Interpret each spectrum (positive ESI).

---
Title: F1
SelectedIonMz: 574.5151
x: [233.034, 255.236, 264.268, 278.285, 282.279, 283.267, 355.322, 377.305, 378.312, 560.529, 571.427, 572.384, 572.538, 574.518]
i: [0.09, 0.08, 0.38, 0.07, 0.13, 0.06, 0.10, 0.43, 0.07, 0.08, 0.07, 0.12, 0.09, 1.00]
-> Best ion formula, uncertain: C35H69NNaO3+. Another ion of the same compound would help confirm this. Eluted at 10.2 min.

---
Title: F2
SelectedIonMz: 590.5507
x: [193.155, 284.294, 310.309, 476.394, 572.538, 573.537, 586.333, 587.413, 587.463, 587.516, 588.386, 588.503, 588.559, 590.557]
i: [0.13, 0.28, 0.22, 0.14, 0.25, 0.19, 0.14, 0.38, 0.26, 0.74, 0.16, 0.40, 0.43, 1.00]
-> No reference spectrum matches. Formula: undetermined. Precursor loses H2O to 572.538. Eluted at 9.9 min.

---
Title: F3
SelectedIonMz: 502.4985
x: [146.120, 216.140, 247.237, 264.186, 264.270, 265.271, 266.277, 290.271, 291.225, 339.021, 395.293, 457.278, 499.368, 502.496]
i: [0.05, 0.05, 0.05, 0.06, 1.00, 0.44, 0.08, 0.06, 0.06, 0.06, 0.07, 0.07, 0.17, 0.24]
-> Best ion formula, uncertain: C34H64NO+. Another ion of the same compound would help confirm this. Eluted at 10.0 min.

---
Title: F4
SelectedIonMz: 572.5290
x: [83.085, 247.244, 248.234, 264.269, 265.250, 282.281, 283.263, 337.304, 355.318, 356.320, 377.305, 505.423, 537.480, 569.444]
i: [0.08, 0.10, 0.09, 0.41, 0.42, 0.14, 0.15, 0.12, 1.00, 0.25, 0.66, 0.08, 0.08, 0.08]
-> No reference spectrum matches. Formula: undetermined. Small ions: 83.085 C6H11+. Eluted at 10.2 min.

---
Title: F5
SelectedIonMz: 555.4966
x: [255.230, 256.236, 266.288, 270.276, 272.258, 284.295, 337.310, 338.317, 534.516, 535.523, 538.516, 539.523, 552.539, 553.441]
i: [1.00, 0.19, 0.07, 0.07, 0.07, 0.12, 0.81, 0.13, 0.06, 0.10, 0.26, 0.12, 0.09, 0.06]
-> Best ion formula, uncertain: C34H67O5+. Eluted at 9.8 min.
Peak formulas, by exact mass: 337.310 = C22H41O2+ | 255.230 = C16H31O2+

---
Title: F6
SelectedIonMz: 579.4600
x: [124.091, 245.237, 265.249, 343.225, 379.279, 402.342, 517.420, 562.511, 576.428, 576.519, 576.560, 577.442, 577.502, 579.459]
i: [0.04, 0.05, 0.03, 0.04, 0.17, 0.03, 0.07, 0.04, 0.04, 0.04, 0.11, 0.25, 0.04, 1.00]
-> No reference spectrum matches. Formula: undetermined. Eluted at 9.4 min.

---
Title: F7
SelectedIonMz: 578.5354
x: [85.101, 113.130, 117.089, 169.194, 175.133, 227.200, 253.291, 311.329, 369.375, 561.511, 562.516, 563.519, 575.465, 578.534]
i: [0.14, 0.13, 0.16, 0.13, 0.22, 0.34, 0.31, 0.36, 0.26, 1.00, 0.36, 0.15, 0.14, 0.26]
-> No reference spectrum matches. Formula: undetermined. Small ions: 85.101 C6H13+. Eluted at 10.0 min.

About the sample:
Species: Homo sapiens
MS platform: maXis
Study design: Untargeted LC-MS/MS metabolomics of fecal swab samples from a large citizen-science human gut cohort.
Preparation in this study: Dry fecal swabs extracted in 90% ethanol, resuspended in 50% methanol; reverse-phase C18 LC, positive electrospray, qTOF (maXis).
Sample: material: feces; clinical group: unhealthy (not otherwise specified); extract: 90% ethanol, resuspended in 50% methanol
Dataset: AmericanGut3K dataset
MassIVE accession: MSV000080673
